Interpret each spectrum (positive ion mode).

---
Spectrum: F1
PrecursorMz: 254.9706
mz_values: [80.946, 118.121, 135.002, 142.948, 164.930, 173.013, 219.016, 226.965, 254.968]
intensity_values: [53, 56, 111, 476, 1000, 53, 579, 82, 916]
Likely inorganic or metal-containing ion. Eluted at 2.0 min.

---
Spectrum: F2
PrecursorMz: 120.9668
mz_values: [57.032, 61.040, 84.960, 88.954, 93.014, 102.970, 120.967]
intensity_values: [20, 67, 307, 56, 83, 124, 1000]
Likely inorganic or metal-containing ion. Eluted at 2.3 min.

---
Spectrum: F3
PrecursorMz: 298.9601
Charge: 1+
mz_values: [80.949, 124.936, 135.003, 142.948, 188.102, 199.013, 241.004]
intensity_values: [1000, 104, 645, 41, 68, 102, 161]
Likely inorganic or metal-containing ion. A better scan would help confirm this. Eluted at 2.0 min.

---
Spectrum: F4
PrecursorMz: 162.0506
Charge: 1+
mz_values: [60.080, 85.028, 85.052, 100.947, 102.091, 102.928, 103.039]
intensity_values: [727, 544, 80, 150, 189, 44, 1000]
No confident match or formula. Eluted at 1.7 min.

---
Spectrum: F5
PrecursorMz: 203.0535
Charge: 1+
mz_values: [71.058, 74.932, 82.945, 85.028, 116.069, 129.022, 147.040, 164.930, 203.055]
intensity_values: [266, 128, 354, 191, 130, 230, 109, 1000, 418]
Likely inorganic or metal-containing ion. A better scan would help confirm this. Eluted at 1.8 min.

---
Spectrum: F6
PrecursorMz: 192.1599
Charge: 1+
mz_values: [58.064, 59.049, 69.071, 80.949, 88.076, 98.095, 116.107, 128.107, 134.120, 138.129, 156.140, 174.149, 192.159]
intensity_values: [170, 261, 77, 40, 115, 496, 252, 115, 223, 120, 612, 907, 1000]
ann: ["C3H8N+", "C3H7O+", "C5H9+", null, "C4H10NO+", null, "C6H14NO+ (C3H8O2 lost)", "C7H14NO+ (C2H8O2 lost)", null, null, null, "C9H20NO2+ (H2O lost)", "C9H22NO3+ precursor"]
[M+H]+ of C9H21NO3, probably Triisopropanolamine, CC(O)CN(CC(C)O)CC(C)O. Likely class: Organonitrogen compounds. Eluted at 1.7 min.
Ranked candidates for C9H21NO3 [M+H]+: 0.86 Triisopropanolamine, CC(O)CN(CC(C)O)CC(C)O; 0.14 not listed

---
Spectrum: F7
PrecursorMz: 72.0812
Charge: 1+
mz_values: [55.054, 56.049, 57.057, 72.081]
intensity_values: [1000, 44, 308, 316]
ann: ["C4H7+ (NH3 lost)", "C3H6N+ (CH4 lost)", null, "C4H10N+ precursor"]
The ion is C4H10N+. Eluted at 1.7 min.

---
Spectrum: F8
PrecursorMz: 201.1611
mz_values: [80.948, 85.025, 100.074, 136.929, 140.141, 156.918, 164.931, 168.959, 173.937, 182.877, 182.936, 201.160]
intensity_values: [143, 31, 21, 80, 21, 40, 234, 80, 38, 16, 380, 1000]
The ion is C10H21N2O2+. A better scan would help confirm this. Eluted at 2.3 min.

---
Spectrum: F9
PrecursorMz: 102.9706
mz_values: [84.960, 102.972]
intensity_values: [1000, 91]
Likely inorganic or metal-containing ion. A better scan would help confirm this. Eluted at 2.1 min.

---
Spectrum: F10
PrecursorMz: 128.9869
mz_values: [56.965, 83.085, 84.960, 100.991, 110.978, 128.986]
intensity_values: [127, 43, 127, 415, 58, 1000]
Likely calcium adduct ion: CaC3H5O3+. Eluted at 1.9 min.

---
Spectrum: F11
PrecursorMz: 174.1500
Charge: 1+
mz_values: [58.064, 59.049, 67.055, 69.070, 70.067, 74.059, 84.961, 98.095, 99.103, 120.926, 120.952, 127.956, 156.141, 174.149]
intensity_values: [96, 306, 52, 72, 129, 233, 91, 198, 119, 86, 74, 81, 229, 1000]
The ion is C9H20NO2+. A better scan would help confirm this. Eluted at 1.8 min.

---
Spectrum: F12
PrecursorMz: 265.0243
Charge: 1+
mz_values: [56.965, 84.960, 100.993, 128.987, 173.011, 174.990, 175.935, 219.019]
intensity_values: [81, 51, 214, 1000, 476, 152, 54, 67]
Likely calcium adduct ion: CaC7H13O8+. Eluted at 1.9 min.

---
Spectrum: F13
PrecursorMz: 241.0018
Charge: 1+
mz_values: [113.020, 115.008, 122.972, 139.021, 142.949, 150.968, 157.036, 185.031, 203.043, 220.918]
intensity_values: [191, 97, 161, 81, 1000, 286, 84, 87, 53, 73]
Likely inorganic or metal-containing ion. Eluted at 1.9 min.

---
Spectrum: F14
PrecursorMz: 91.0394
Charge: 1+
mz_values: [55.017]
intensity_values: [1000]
The ion is C3H7O3+. A better scan would help confirm this. Eluted at 1.9 min.

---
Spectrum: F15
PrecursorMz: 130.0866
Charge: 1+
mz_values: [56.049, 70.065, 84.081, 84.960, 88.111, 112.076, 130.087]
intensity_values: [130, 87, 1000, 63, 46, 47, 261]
ann: ["C3H6N+ (C3H6O2 lost)", "C4H8N+ (C2H4O2 lost)", "C5H10N+ (CH2O2 lost)", null, null, "C6H10NO+ (H2O lost)", "C6H12NO2+ precursor"]
[M+H]+ of C6H11NO2; best candidate, uncertain: Pipecolic acid, O=C(O)C1CCCCN1. Likely class: Carboxylic acids and derivatives. Eluted at 1.8 min.
Ranked candidates for C6H11NO2 [M+H]+: 0.60 Pipecolic acid, O=C(O)C1CCCCN1; 0.40 not listed

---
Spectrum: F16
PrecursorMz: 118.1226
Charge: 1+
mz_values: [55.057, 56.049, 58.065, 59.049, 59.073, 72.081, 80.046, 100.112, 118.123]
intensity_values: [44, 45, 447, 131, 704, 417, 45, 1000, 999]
ann: [null, "C3H6N+ (C3H10O lost)", "C3H8N+ (C3H8O lost)", "C3H7O+ (C3H9N lost)", null, "C4H10N+ (C2H6O lost)", null, "C6H14N+ (H2O lost)", "C6H16NO+ precursor"]
[M+H]+ of C6H15NO, probably N,N-Diethylethanolamine, CCN(CC)CCO. Likely class: Organonitrogen compounds. Eluted at 1.5 min.
Ranked candidates for C6H15NO [M+H]+: 0.84 N,N-Diethylethanolamine, CCN(CC)CCO; 0.16 not listed

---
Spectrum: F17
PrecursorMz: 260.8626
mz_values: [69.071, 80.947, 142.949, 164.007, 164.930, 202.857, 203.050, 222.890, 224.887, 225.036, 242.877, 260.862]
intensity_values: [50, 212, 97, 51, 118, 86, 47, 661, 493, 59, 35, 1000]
Likely inorganic or metal-containing ion. Eluted at 1.5 min.

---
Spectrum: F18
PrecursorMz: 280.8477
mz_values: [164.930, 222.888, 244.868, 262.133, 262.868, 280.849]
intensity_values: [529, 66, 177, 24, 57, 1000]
Likely inorganic or metal-containing ion. Eluted at 1.7 min.

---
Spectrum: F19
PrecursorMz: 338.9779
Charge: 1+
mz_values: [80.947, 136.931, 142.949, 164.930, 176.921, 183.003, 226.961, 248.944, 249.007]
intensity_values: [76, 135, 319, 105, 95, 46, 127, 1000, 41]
Likely inorganic or metal-containing ion. Eluted at 2.0 min.

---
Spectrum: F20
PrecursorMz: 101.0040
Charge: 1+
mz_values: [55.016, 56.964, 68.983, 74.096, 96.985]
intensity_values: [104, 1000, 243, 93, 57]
Likely inorganic or metal-containing ion. Eluted at 2.0 min.

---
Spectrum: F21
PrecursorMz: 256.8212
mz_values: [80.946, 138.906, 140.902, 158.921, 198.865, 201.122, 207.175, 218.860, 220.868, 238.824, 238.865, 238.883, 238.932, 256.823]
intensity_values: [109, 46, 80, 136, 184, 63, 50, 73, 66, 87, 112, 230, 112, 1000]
Likely inorganic or metal-containing ion. A better scan would help confirm this. Eluted at 1.8 min.

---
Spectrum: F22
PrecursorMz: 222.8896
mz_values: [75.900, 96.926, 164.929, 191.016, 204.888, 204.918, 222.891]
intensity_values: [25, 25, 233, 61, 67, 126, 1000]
Likely inorganic or metal-containing ion. Eluted at 1.7 min.

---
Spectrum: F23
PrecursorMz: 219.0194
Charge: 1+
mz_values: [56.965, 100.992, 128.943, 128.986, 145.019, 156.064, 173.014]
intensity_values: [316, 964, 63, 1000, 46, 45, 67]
Likely calcium adduct ion: CaC6H11O6+. Eluted at 1.9 min.

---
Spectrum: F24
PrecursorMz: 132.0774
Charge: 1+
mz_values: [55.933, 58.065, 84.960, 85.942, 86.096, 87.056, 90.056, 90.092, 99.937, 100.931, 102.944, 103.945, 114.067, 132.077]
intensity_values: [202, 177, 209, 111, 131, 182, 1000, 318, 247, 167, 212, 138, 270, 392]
C4H10N3O2+; most likely C4H9N3O2 as [M+H]+. No structure assigned. Eluted at 2.2 min.

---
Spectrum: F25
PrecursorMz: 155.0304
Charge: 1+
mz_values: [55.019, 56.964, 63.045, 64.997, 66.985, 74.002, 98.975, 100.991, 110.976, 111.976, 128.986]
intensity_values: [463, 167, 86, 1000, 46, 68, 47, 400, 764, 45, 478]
No annotation. Eluted at 1.9 min.

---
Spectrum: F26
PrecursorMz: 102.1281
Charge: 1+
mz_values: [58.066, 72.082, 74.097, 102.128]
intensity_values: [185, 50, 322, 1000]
ann: ["C3H8N+ (C3H8 lost)", "C4H10N+ (C2H6 lost)", "C4H12N+ (C2H4 lost)", "C6H16N+ precursor"]
[M+H]+ of C6H15N, probably Triethylamine, CCN(CC)CC. Likely class: Organonitrogen compounds. Eluted at 1.9 min.
Ranked candidates for C6H15N [M+H]+: 0.70 Triethylamine, CCN(CC)CC; 0.30 not listed

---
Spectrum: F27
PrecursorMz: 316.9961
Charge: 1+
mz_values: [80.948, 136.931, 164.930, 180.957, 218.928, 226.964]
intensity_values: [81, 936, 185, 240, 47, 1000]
Likely inorganic or metal-containing ion. Eluted at 1.9 min.

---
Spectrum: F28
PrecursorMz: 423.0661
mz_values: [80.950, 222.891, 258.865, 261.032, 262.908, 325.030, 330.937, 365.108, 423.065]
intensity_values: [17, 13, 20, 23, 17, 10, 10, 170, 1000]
Likely metal adduct ion. Eluted at 1.4 min.

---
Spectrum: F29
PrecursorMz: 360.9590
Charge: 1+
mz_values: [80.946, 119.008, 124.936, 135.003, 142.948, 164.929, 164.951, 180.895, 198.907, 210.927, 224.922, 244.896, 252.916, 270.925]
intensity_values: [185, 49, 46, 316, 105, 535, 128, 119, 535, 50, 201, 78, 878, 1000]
Likely inorganic or metal-containing ion. Eluted at 1.9 min.

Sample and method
Species: Mus musculus
Instrument: 6545 Q-TOF LC/MS
Preparation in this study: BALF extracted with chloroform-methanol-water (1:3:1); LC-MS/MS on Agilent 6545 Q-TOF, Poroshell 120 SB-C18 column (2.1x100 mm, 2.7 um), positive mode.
Latitude and longitude as deposited: 40.00 N, 83.02 W
Treatment: LPS ARDS plus IL4 engineered EVs
Material: bronchoalveolar lavage fluid
Extract: chloroform-methanol-water (1:3:1)
Health: ARDS model
Project: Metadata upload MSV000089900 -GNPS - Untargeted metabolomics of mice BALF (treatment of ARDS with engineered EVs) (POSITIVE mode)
Tags: BALF, Mouse, ARDS, Extracellular vesicles
